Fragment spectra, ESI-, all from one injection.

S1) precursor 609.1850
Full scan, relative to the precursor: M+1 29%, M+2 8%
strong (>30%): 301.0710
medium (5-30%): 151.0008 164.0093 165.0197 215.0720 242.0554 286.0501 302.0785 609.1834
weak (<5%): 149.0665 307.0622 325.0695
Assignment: Tentatively Hesperidin, COc1ccc(C2CC(=O)c3c(O)cc(OC4OC(COC5OC(C)C(O)C(O)C5O)C(O)C(O)C4O)cc3O2)cc1O or a related isomer (C28H34O15, [M-H]-). Eluted at 0.3 min. Energy setting: 20.
Peak formulas, by exact mass: 165.0197 = C8H5O4-; 215.0720 = C13H11O3-; 301.0710 = C16H13O6-; 307.0622 = C18H11O5-; 325.0695 = C18H13O6-; 609.1834 = C28H33O15- (precursor)
Possible structures for C28H34O15 [M-H]- (probability): Hesperidin, COc1ccc(C2CC(=O)c3c(O)cc(OC4OC(COC5OC(C)C(O)C(O)C5O)C(O)C(O)C4O)cc3O2)cc1O 0.28; Neohesperidin, COc1ccc(C2CC(=O)c3c(O)cc(OC4OC(CO)C(O)C(O)C4OC4OC(C)C(O)C(O)C4O)cc3O2)cc1O 0.28; none of these 0.44

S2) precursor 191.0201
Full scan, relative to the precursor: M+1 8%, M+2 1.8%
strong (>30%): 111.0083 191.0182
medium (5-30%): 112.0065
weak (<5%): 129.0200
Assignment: Likely formula C6H8O7 ([M-H]-, ion C6H7O7-). Eluted at 0.3 min. Energy setting: 20.
Peak formulas, by exact mass: 111.0083 = C5H3O3- loss of CH4O4; 129.0200 = C5H5O4- loss of CH2O3; 191.0182 = C6H7O7- (precursor)
Possible structures for C6H8O7 [M-H]- (probability): Citric acid, O=C(O)CC(O)(CC(=O)O)C(=O)O 0.34; Glucaro-1,4-lactone, O=C1OC(C(O)C(=O)O)C(O)C1O 0.08; none of these 0.58

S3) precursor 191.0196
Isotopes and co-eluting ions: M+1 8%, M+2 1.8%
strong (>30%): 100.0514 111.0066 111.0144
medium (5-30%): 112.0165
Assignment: Best ion formula, uncertain: C6H7O7-. Some main peaks are unassigned, so the spectrum may be mixed. Eluted at 0.4 min. Energy setting: 20.

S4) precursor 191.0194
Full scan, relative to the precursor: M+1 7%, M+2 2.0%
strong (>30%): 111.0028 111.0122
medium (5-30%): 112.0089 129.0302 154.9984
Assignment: Best ion formula, uncertain: C6H7O7-. Some main peaks are unassigned, so the spectrum may be mixed. Eluted at 0.4 min. Energy setting: 20.

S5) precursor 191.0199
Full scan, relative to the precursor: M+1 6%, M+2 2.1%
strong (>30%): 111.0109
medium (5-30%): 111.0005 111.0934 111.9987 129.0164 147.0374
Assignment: The ion is C6H7O7-. Some main peaks are unassigned, so the spectrum may be mixed. Eluted at 0.5 min. Energy setting: 20.

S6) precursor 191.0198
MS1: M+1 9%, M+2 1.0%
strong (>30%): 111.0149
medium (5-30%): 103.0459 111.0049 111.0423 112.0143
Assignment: Best ion formula, uncertain: C6H7O7-. Some main peaks are unassigned, so the spectrum may be mixed. Eluted at 0.5 min. Energy setting: 20.

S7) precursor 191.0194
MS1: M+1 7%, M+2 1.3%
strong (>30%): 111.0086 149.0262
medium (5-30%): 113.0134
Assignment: Likely formula C6H8O7 ([M-H]-, ion C6H7O7-). Eluted at 0.9 min. Energy setting: 20.
Peak formulas, by exact mass: 111.0086 = C5H3O3- loss of CH4O4
Possible structures for C6H8O7 [M-H]- (probability): Citric acid, O=C(O)CC(O)(CC(=O)O)C(=O)O 0.44; Glucaro-1,4-lactone, O=C1OC(C(O)C(=O)O)C(O)C1O 0.07; 2-[(3R)-3,5,5-trihydroxy-2-oxooxolan-3-yl]acetic acid, O=C(O)CC1(O)CC(O)(O)OC1=O 0.04; none of these 0.45

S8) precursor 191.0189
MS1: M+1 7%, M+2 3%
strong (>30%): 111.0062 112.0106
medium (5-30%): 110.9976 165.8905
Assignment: Best ion formula, uncertain: C6H7O7-. A better scan would help confirm this. Some main peaks are unassigned, so the spectrum may be mixed. Eluted at 1.0 min. Energy setting: 20.

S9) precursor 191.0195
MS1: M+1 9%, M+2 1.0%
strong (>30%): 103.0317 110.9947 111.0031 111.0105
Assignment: The ion is C6H7O7-. A better scan would help confirm this. Some main peaks are unassigned, so the spectrum may be mixed. Eluted at 1.4 min. Energy setting: 20.

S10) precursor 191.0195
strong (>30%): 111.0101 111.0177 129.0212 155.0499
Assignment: Likely formula C6H8O7 ([M-H]-, ion C6H7O7-). Some main peaks are unassigned, so the spectrum may be mixed. Eluted at 1.6 min. Energy setting: 20.

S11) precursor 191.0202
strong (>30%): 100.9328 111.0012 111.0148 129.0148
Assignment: The ion is C6H7O7-. A better scan would help confirm this. Some main peaks are unassigned, so the spectrum may be mixed. Eluted at 1.8 min. Energy setting: 20.

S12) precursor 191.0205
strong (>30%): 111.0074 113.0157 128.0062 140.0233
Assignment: The ion is C6H7O7-. A better scan would help confirm this. Some main peaks are unassigned, so the spectrum may be mixed. Eluted at 1.8 min. Energy setting: 20.

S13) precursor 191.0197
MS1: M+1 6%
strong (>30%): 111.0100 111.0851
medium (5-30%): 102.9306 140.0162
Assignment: Likely formula C6H8O7 ([M-H]-, ion C6H7O7-). Eluted at 1.9 min. Energy setting: 20.
Peak formulas, by exact mass: 111.0100 = C5H3O3- loss of CH4O4
Possible structures for C6H8O7 [M-H]- (probability): Citric acid, O=C(O)CC(O)(CC(=O)O)C(=O)O 0.38; Glucaro-1,4-lactone, O=C1OC(C(O)C(=O)O)C(O)C1O 0.12; 2-[(3R)-3,5,5-trihydroxy-2-oxooxolan-3-yl]acetic acid, O=C(O)CC1(O)CC(O)(O)OC1=O 0.05; none of these 0.45

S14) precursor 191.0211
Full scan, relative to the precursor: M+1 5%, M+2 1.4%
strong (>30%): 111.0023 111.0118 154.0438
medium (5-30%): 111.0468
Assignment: The ion is C6H7O7-. A better scan would help confirm this. Some main peaks are unassigned, so the spectrum may be mixed. Eluted at 1.9 min. Energy setting: 20.

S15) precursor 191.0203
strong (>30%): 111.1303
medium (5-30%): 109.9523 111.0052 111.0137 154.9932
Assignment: Best ion formula, uncertain: C6H7O7-. Some main peaks are unassigned, so the spectrum may be mixed. Eluted at 1.9 min. Energy setting: 20.

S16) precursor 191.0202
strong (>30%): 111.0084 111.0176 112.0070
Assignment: The ion is C6H7O7-. A better scan would help confirm this. Eluted at 2.0 min. Energy setting: 20.
Peak formulas, by exact mass: 111.0084 = C5H3O3- loss of CH4O4
Possible structures for C6H8O7 [M-H]- (probability): Citric acid, O=C(O)CC(O)(CC(=O)O)C(=O)O 0.29; Glucaro-1,4-lactone, O=C1OC(C(O)C(=O)O)C(O)C1O 0.18; 4,5-dehydro-glucuronic acid, O=C(O)C1=C(O)C(O)C(O)C(O)O1 0.05; none of these 0.48

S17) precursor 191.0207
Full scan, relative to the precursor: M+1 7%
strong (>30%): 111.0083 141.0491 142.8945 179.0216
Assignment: Best ion formula, uncertain: C6H7O7-. Some main peaks are unassigned, so the spectrum may be mixed. Eluted at 2.0 min. Energy setting: 20.

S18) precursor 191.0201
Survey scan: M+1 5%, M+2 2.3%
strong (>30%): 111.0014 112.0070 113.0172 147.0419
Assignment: The ion is C6H7O7-. A better scan would help confirm this. Some main peaks are unassigned, so the spectrum may be mixed. Eluted at 2.1 min. Energy setting: 20.

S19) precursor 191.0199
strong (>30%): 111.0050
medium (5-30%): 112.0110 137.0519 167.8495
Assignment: Likely formula C6H8O7 ([M-H]-, ion C6H7O7-). Some main peaks are unassigned, so the spectrum may be mixed. Eluted at 2.2 min. Energy setting: 20.

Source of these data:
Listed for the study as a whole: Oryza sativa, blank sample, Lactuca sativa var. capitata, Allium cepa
Acquired on: Waters Xevo G2 Q-Tof
Sample: organism: Citrus sphaerocarpa; tissue: fruit storage parenchyma(fruit flesh), septum; biomaterial provider: Hoshi University
Project: Food lipidomics for 155 agricultural plant products
